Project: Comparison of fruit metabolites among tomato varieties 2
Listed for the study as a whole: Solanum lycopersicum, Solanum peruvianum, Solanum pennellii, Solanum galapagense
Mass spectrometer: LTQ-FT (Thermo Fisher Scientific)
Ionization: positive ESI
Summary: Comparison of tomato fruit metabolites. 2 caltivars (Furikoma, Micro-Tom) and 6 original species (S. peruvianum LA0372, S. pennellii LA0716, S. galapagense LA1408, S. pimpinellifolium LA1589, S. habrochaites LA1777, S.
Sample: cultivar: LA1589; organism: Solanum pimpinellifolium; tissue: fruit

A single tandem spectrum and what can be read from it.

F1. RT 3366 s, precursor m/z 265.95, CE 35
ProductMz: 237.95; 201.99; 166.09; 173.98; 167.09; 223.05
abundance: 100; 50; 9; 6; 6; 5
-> Likely inorganic or metal-containing ion. This scan alone may not settle the call.
